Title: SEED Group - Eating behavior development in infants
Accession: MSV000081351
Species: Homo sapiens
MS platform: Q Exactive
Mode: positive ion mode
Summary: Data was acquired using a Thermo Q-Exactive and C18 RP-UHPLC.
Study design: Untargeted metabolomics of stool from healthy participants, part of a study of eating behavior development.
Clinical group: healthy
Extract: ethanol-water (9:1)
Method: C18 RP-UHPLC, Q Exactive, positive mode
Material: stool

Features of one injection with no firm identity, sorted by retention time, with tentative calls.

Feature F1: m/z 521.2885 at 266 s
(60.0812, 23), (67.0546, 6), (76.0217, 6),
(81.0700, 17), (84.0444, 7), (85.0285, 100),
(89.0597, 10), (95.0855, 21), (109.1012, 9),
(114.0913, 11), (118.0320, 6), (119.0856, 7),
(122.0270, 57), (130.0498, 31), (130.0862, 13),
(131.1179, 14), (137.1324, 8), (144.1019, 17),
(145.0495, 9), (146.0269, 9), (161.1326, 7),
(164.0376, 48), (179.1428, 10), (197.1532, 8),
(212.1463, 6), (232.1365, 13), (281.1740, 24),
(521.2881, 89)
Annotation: By mass alone: 161.1326 C12H17+, 145.0495 C6H9O4+, 144.1019 C7H14NO2+, 137.1324 C10H17+, 131.1179 C6H15N2O+, 130.0862 C6H12NO2+, 130.0498 C5H8NO3+, 119.0856 C9H11+, 114.0913 C6H12NO+, 109.1012 C8H13+, 95.0855 C7H11+, 89.0597 C4H9O2+, 85.0285 C4H5O2+, 84.0444 C4H6NO+, 81.0700 C6H9+, 67.0546 C5H7+, 60.0812 C3H10N+. Commonly read as 85.0285 (the acylcarnitine marker), though other structures fit. Formula candidates: C24H45N2O8S+ 0.32.

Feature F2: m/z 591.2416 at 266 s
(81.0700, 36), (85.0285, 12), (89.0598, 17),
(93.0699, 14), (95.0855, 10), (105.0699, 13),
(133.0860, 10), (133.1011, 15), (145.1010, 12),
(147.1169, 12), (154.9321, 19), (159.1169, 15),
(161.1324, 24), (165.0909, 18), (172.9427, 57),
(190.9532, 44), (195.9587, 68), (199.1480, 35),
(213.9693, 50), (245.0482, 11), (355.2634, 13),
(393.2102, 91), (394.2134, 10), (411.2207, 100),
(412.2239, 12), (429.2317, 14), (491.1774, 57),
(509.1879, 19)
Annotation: By mass alone: 161.1324 C12H17+, 159.1169 C12H15+, 147.1169 C11H15+, 145.1010 C11H13+, 133.1011 C10H13+, 133.0860 C6H13O3+, 105.0699 C8H9+, 95.0855 C7H11+, 93.0699 C7H9+, 89.0598 C4H9O2+, 85.0285 C4H5O2+, 81.0700 C6H9+. Commonly read as 89.0598 (polyethylene glycol unit), though other structures fit.

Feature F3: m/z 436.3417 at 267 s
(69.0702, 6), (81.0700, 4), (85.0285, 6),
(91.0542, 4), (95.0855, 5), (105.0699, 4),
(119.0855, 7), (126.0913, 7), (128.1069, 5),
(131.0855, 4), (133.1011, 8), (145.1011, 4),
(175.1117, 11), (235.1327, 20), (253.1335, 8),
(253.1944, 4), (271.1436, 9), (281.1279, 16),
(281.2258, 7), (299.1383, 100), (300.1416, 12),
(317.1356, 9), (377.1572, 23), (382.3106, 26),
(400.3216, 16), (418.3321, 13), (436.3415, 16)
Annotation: Best ion formula, uncertain: C26H46NO4+. Some main peaks are unassigned, so the spectrum may be mixed.

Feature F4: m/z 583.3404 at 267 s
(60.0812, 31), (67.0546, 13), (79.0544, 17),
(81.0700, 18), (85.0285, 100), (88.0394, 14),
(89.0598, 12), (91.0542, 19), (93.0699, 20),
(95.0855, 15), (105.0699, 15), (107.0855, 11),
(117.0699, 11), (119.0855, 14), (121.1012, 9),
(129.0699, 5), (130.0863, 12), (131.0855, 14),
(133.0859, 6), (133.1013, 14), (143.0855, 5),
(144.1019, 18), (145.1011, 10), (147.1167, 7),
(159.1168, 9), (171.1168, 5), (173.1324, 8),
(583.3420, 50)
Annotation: Formula candidates: C30H51N2O7S+ 0.62. Assuming C30H51N2O7S+: assigned ions: 173.1324 C13H17+, 171.1168 C13H15+, 159.1168 C12H15+, 147.1167 C11H15+, 145.1011 C11H13+, 144.1019 C7H14NO2+, 143.0855 C11H11+, 133.1013 C10H13+, 131.0855 C10H11+, 130.0863 C6H12NO2+, 129.0699 C10H9+, 119.0855 C9H11+, 117.0699 C9H9+, 107.0855 C8H11+, 105.0699 C8H9+, 95.0855 C7H11+, 93.0699 C7H9+, 91.0542 C7H7+, 88.0394 C3H6NO2+, 85.0285 C4H5O2+, 81.0700 C6H9+, 79.0544 C6H7+, 67.0546 C5H7+, 60.0812 C3H10N+.

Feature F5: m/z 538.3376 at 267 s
(81.0700, 22) <C6H9+>, (87.0442, 12) <C4H7O2+>, (89.0598, 20),
(93.0699, 16) <C7H9+>, (95.0855, 27) <C7H11+>, (105.0699, 12) <C8H9+>,
(107.0855, 21) <C8H11+>, (109.1012, 23) <C8H13+>, (119.0857, 15) <C9H11+>,
(121.1012, 18), (122.0270, 20), (133.1011, 13) <C10H13+>,
(135.1168, 13) <C10H15+>, (137.0960, 13) <C9H13O+>, (147.1170, 16) <C11H15+>,
(148.0603, 23) <C5H10NO4+>, (149.0963, 17) <C10H13O+>, (149.1326, 12) <C11H17+>,
(159.1168, 17) <C12H15+>, (161.1327, 12) <C12H17+>, (165.0911, 100) <C10H13O2+>,
(166.0944, 14), (205.1224, 11) <C13H17O2+>, (245.0478, 56),
(246.0510, 11), (337.2523, 18), (439.3192, 11),
(484.3045, 20) <C29H42NO5+ (loss of 3 H2O)>
Annotation: Likely Glu-CA, CC(CCC(=O)NC(CCC(=O)O)C(=O)O)C1CCC2C3C(O)CC4CC(O)CCC4(C)C3CC(O)C12C or a close isomer (C29H47NO8, [M+H]+). A better scan would help confirm this. Confidence 0.83.
Ranked candidates for C29H47NO8 [M+H]+: 0.19 Glu-CA, CC(CCC(=O)NC(CCC(=O)O)C(=O)O)C1CCC2C3C(O)CC4CC(O)CCC4(C)C3CC(O)C12C | 0.81 something else

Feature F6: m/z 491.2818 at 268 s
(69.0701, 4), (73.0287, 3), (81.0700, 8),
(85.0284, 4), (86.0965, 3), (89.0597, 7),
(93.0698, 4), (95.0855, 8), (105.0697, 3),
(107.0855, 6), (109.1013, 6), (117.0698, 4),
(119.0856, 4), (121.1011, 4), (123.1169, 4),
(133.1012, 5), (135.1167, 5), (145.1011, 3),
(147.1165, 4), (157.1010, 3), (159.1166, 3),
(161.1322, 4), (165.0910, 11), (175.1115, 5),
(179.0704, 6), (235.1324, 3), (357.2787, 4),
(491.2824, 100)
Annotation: By mass alone: 161.1322 C12H17+, 159.1166 C12H15+, 157.1010 C12H13+, 147.1165 C11H15+, 145.1011 C11H13+, 135.1167 C10H15+, 133.1012 C10H13+, 123.1169 C9H15+, 119.0856 C9H11+, 117.0698 C9H9+, 109.1013 C8H13+, 107.0855 C8H11+, 105.0697 C8H9+, 95.0855 C7H11+, 93.0698 C7H9+, 89.0597 C4H9O2+, 86.0965 C5H12N+, 85.0284 C4H5O2+, 81.0700 C6H9+, 73.0287 C3H5O2+, 69.0701 C5H9+. Commonly read as 89.0597 (polyethylene glycol unit), 86.0965 (leucine or isoleucine immonium), though other structures fit.

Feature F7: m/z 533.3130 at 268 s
(81.0700, 23) <C6H9+>, (85.0285, 15) <C4H5O2+>, (93.0699, 14) <C7H9+>,
(95.0855, 19) <C7H11+>, (105.0698, 9) <C8H9+>, (107.0855, 17) <C8H11+>,
(109.1012, 21) <C8H13+>, (119.0854, 10) <C9H11+>, (121.1012, 15),
(133.1013, 11) <C10H13+>, (135.1168, 12) <C10H15+>, (145.1012, 14) <C11H13+>,
(147.1168, 14) <C11H15+>, (148.0038, 18), (159.1167, 15) <C12H15+>,
(161.1325, 13) <C12H17+>, (201.1637, 12) <C15H21+>, (213.1639, 12) <C16H21+>,
(215.1796, 12) <C16H23+>, (227.1795, 10) <C17H23+>, (253.1948, 11) <C19H25+>,
(255.2106, 13) <C19H27+>, (363.3053, 12), (381.3154, 59),
(382.3176, 10), (399.3257, 100), (400.3296, 16),
(417.3362, 42)
Annotation: Ion C27H49O8S+, likely [M+H]+ of C27H48O8S; structure open. Class: Steroids and steroid derivatives. Confidence 0.76.

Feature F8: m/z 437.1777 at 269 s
(60.0812, 8), (69.0702, 24) <C5H9+>, (71.0494, 22) <C4H7O+>,
(81.0700, 9) <C6H9+>, (85.0285, 19) <C4H5O2+>, (91.0542, 18) <C7H7+>,
(95.0855, 20) <C7H11+>, (105.0005, 18), (105.0698, 9) <C8H9+>,
(119.0855, 21) <C9H11+>, (131.0855, 10) <C10H11+>, (133.1011, 20) <C10H13+>,
(135.1170, 8) <C10H15+>, (145.1011, 10) <C11H13+>, (157.1013, 11) <C12H13+>,
(161.1324, 8) <C12H17+>, (175.1117, 40) <C12H15O+>, (233.1205, 12),
(235.1328, 81) <C14H19O3+>, (239.1801, 8) <C18H23+>, (251.1791, 15) <C19H23+>,
(299.1384, 10), (317.1357, 32) <C16H22NaO5+>, (347.2735, 12),
(365.2833, 23), (377.1572, 100) <C18H26NaO7+ (loss of C2H4O2)>, (383.2933, 13),
(437.1777, 43) <precursor>
Annotation: Best ion formula, uncertain: C20H30NaO9+. Confidence 0.81.

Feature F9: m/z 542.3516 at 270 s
(81.0700, 31) <C6H9+>, (89.0597, 10), (93.0699, 14) <C7H9+>,
(95.0855, 36) <C7H11+>, (107.0855, 17) <C8H11+>, (109.1012, 31) <C8H13+>,
(121.1012, 17), (122.0270, 33) <C3H8NO2S+>, (123.1167, 14) <C9H15+>,
(126.0218, 11) <C2H8NO3S+>, (133.1012, 11) <C10H13+>, (135.1168, 17) <C10H15+>,
(147.1169, 11) <C11H15+>, (149.1325, 14) <C11H17+>, (159.1169, 10) <C12H15+>,
(165.0911, 100) <C10H13O2+>, (166.0944, 20), (205.1225, 19) <C13H17O2+>,
(239.1792, 10) <C18H23+>, (245.0477, 70) <C10H13O5S+>, (246.0511, 13),
(253.1948, 26) <C19H25+>, (285.0788, 13) <C13H17O5S+>, (349.2891, 23) <C26H37+>,
(367.2997, 11) <C26H39O+>, (488.3185, 14) <C29H46NO3S+ (loss of 3 H2O)>, (506.3311, 10) <C29H48NO4S+ (loss of 2 H2O)>,
(542.3525, 22) <precursor>
Annotation: Best ion formula, uncertain: C29H52NO6S+. A better scan would help confirm this. Confidence 0.61.

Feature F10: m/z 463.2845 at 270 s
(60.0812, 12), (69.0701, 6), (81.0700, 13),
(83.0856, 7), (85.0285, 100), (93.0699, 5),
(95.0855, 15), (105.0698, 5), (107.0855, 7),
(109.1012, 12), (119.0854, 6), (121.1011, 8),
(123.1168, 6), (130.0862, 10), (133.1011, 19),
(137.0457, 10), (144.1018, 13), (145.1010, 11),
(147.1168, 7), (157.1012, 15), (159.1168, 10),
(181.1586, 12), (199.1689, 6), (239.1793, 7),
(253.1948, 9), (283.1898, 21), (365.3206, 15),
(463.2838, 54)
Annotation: By mass alone: 159.1168 C12H15+, 157.1012 C12H13+, 147.1168 C11H15+, 145.1010 C11H13+, 144.1018 C7H14NO2+, 137.0457 C5H5N4O+, 133.1011 C10H13+, 130.0862 C6H12NO2+, 123.1168 C9H15+, 119.0854 C9H11+, 109.1012 C8H13+, 107.0855 C8H11+, 95.0855 C7H11+, 93.0699 C7H9+, 85.0285 C4H5O2+, 83.0856 C6H11+, 81.0700 C6H9+, 69.0701 C5H9+, 60.0812 C3H10N+. Commonly read as 85.0285 (the acylcarnitine marker), though other structures fit.

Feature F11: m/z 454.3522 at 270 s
(81.0700, 53) <C6H9+>, (93.0698, 21) <C7H9+>, (95.0855, 46) <C7H11+>,
(99.0804, 58) <C6H11O+>, (107.0855, 18) <C8H11+>, (109.1011, 30) <C8H13+>,
(119.0855, 22) <C9H11+>, (121.1011, 21), (133.1011, 33) <C10H13+>,
(135.1167, 18) <C10H15+>, (145.1011, 37) <C11H13+>, (147.1169, 24) <C11H15+>,
(159.1168, 23) <C12H15+>, (165.0910, 22) <C10H13O2+>, (169.1011, 24) <C13H13+>,
(183.1168, 21) <C14H15+>, (239.1793, 28) <C18H23+>, (251.1792, 63),
(253.1950, 18), (255.2099, 22), (283.2052, 37),
(335.1464, 20), (347.2733, 43), (365.2838, 100) <C26H37O+ (loss of H11NO4)>,
(383.2944, 83) <C26H39O2+ (loss of H9NO3)>, (395.1673, 22), (401.3051, 52) <C26H41O3+ (loss of 2 H2O + NH3)>,
(419.3155, 18) <C26H43O4+ (loss of H2O + NH3)>
Annotation: Ion C26H48NO5+, likely [M+NH4]+ of C26H44O5; structure open. Confidence 0.87.

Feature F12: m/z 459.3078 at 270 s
(67.0546, 4) <C5H7+>, (69.0701, 3) <C5H9+>, (79.0545, 2) <C6H7+>,
(81.0700, 8) <C6H9+>, (85.0285, 8) <C4H5O2+>, (89.0598, 7),
(91.0542, 2) <C7H7+>, (93.0700, 5) <C7H9+>, (95.0855, 8) <C7H11+>,
(105.0699, 5) <C8H9+>, (107.0855, 5) <C8H11+>, (109.1012, 7) <C8H13+>,
(117.0699, 3) <C9H9+>, (119.0858, 4) <C9H11+>, (121.1015, 4),
(123.1166, 3) <C9H15+>, (131.0856, 4) <C10H11+>, (133.0861, 4),
(133.1012, 4) <C10H13+>, (135.1168, 5) <C10H15+>, (145.1010, 3) <C11H13+>,
(147.1171, 3) <C11H15+>, (159.1167, 6) <C12H15+>, (165.0911, 18) <C10H13O2+>,
(166.0945, 3), (205.1224, 8) <C13H17O2+>, (206.1259, 6),
(459.3082, 100) <precursor>
Annotation: Ion C26H44NaO5+, likely [M+Na]+ of C26H44O5; structure open. Another ion of the same compound would help confirm this. Confidence 0.79.

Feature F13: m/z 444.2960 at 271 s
(60.0812, 26) <C3H10N+>, (67.0546, 12) <C5H7+>, (79.0544, 6) <C6H7+>,
(81.0701, 24) <C6H9+>, (83.0857, 6) <C6H11+>, (84.0809, 11) <C5H10N+>,
(85.0285, 86) <C4H5O2+>, (89.0598, 7) <C4H9O2+>, (93.0700, 12) <C7H9+>,
(95.0855, 28) <C7H11+>, (105.0698, 8) <C8H9+>, (107.0855, 16) <C8H11+>,
(109.1011, 18) <C8H13+>, (119.0856, 12) <C9H11+>, (121.1012, 18),
(123.1169, 7) <C9H15+>, (131.0858, 10) <C10H11+>, (133.1011, 8) <C10H13+>,
(135.1168, 12) <C10H15+>, (144.1020, 11) <C7H14NO2+>, (145.1014, 10) <C11H13+>,
(147.1167, 7) <C11H15+>, (149.1329, 6) <C11H17+>, (159.1171, 7) <C12H15+>,
(165.0911, 37) <C10H13O2+>, (187.1482, 15) <C14H19+>, (223.1689, 9) <C14H23O2+>,
(444.2957, 100) <precursor>
Annotation: Ion C23H42NO7+, likely [M+H]+ of C23H41NO7; structure open. Confidence 0.94.

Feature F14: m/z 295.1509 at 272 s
(71.0494, 26) <C4H7O+>, (81.0700, 3) <C6H9+>, (83.0856, 4) <C6H11+>,
(85.0285, 3) <C4H5O2+>, (93.0699, 6) <C7H9+>, (95.0855, 16) <C7H11+>,
(107.0855, 8) <C8H11+>, (109.1012, 4) <C8H13+>, (135.1168, 20) <C10H15+>,
(153.1274, 28) <C10H17O+>, (175.1099, 8) <C10H16NaO+>, (213.1484, 3) <C12H21O3+ (loss of C2H3NaO2)>,
(227.1375, 3), (235.1305, 51) <C12H20NaO3+ (loss of C2H4O2)>, (236.1418, 5),
(245.1476, 3), (254.1532, 3), (263.1583, 3),
(295.1510, 100) <precursor>
Annotation: Ion C14H24NaO5+, likely [M+Na]+ of C14H24O5; structure open. A better scan would help confirm this. Confidence 0.81.

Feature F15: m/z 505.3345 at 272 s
(60.0812, 1), (67.0546, 1) <C5H7+>, (69.0702, 2) <C5H9+>,
(79.0544, 1) <C6H7+>, (81.0700, 3) <C6H9+>, (83.0857, 1) <C6H11+>,
(85.0285, 10) <C4H5O2+>, (87.0442, 2) <C4H7O2+>, (89.0598, 3) <C4H9O2+ (piece *COC(C)CO)>,
(93.0698, 2) <C7H9+>, (95.0855, 2) <C7H11+>, (103.0390, 1) <C4H7O3+>,
(105.0698, 1) <C8H9+>, (107.0855, 2) <C8H11+>, (109.1013, 2) <C8H13+>,
(119.0856, 1) <C9H11+>, (121.1011, 2), (123.1169, 1) <C9H15+>,
(131.0854, 1) <C10H11+>, (133.1012, 1) <C10H13+>, (135.1169, 1) <C10H15+>,
(145.1009, 1) <C11H13+>, (147.1166, 1) <C11H15+>, (159.1170, 1) <C12H15+>,
(161.1319, 1) <C12H17+>, (163.1482, 2) <C12H19+>, (165.0910, 2) <C10H13O2+>,
(505.3350, 100) <precursor>
Annotation: Likely PPG (8), CC(O)COC(C)COC(C)COC(C)COC(C)COC(C)COC(C)COC(C)CO (C24H50O9, [M+Na]+). Another ion of the same compound would help confirm this. Confidence 0.77.

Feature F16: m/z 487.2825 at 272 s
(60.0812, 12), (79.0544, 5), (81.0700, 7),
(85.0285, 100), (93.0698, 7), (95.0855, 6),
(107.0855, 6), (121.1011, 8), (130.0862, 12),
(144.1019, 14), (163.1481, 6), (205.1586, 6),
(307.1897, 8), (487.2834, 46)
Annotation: By mass alone: 163.1481 C12H19+, 144.1019 C7H14NO2+, 130.0862 C6H12NO2+, 107.0855 C8H11+, 95.0855 C7H11+, 93.0698 C7H9+, 85.0285 C4H5O2+, 81.0700 C6H9+, 60.0812 C3H10N+. Commonly read as 85.0285 (the acylcarnitine marker), though other structures fit. Formula candidates: C24H43N2O6S+ 0.27.

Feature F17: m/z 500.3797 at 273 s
(57.0340, 7) <C3H5O+>, (59.0496, 100) <C3H7O+>, (117.0910, 40) <C6H13O2+>,
(175.1329, 15) <C9H19O3+>, (233.1746, 5) <C12H25O4+>
Annotation: Likely PPG (8), CC(O)COC(C)COC(C)COC(C)COC(C)COC(C)COC(C)COC(C)CO (C24H50O9, [M+NH4]+). Class: Organooxygen compounds. Confidence 0.72.
Ranked candidates for C24H50O9 [M+NH4]+: 0.72 PPG (8), CC(O)COC(C)COC(C)COC(C)COC(C)COC(C)COC(C)COC(C)CO | 0.06 CC(O)COC(C)COC(C)COC(C)COCC(C)OCC(C)OCC(C)OCC(C)O | 0.22 something else

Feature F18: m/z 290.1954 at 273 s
(67.0546, 5) <C5H7+>, (71.0494, 69) <C4H7O+>, (81.0700, 8) <C6H9+>,
(83.0856, 9) <C6H11+>, (93.0699, 13) <C7H9+>, (95.0855, 61) <C7H11+>,
(97.0648, 5) <C6H9O+>, (107.0855, 19) <C8H11+>, (109.1012, 9) <C8H13+>,
(135.1167, 59) <C10H15+>, (153.1274, 100) <C10H17O+>, (154.1308, 6),
(213.1485, 23) <C12H21O3+ (loss of C2H7NO2)>
Annotation: Ion C14H28NO5+, likely [M+NH4]+ of C14H24O5; structure open. Confidence 0.83.

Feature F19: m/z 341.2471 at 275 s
(67.0546, 11) <C5H7+>, (79.0544, 15) <C6H7+>, (81.0701, 18) <C6H9+>,
(85.0285, 85) <C4H5O2+>, (86.0318, 34), (86.0602, 16),
(87.0324, 16), (91.0542, 10) <C7H7+>, (93.0699, 19) <C7H9+>,
(95.0854, 17) <C7H11+>, (105.0700, 16) <C8H9+>, (107.0855, 20) <C8H11+>,
(109.1012, 10) <C8H13+>, (119.0854, 22) <C9H11+>, (121.1011, 15),
(133.1009, 15) <C10H13+>, (145.1010, 10) <C11H13+>, (147.1168, 14) <C11H15+>,
(149.1327, 12) <C11H17+>, (159.1169, 18) <C12H15+>, (161.1326, 29) <C12H17+>,
(171.1170, 15) <C13H15+>, (199.1481, 10) <C15H19+>, (213.1636, 16) <C16H21+>,
(281.1659, 19), (281.2267, 13) <C21H29+ (loss of C2H4O2)>, (323.2354, 12),
(341.2469, 100) <precursor>
Annotation: Best ion formula, uncertain: C23H33O2+. Confidence 0.74.
